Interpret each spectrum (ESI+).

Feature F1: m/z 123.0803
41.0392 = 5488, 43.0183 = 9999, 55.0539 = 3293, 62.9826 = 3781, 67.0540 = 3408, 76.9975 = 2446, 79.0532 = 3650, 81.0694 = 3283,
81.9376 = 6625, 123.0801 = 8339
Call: Assigned ions: 43.0183 C2H3O+, 41.0392 C3H5+. Ion C8H11O+, likely [M+H]+ of C8H10O; structure open.

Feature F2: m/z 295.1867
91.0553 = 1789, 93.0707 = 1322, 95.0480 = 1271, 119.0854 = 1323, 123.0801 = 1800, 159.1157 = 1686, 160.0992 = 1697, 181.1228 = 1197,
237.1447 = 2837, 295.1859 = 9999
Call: No confident match or formula.

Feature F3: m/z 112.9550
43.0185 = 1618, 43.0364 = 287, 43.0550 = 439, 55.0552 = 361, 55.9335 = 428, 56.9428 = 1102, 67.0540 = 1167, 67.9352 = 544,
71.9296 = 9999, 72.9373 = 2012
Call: Likely inorganic or metal-containing ion.

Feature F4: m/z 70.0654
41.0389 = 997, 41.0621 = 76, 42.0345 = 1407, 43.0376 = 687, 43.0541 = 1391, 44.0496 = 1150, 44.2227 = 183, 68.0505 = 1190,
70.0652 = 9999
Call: Peaks explained: 44.0496 C2H6N+, 43.0541 C3H7+, 42.0345 C2H4N+, 41.0389 C3H5+. Ion formula probably C4H8N+.

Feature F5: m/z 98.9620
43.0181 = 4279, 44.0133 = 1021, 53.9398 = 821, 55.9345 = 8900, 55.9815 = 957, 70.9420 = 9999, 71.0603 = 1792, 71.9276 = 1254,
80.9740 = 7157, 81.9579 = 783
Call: Likely inorganic or metal-containing ion.

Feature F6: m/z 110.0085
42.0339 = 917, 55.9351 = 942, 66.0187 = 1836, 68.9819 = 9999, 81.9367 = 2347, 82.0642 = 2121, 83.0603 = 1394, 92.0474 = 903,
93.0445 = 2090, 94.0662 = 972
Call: Likely inorganic or metal-containing ion.

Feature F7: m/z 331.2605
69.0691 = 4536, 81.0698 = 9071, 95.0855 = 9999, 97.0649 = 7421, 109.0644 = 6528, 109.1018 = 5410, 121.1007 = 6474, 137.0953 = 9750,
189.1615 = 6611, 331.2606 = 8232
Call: Ion formula probably C20H36NaO2+.

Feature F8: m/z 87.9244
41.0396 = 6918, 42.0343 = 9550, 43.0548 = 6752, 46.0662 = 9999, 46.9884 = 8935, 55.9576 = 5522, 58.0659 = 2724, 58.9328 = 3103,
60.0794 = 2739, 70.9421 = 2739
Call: Unknown.

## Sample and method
Organism: Homo sapiens
Mass spectrometer: 6545 Q-TOF LC/MS
Study: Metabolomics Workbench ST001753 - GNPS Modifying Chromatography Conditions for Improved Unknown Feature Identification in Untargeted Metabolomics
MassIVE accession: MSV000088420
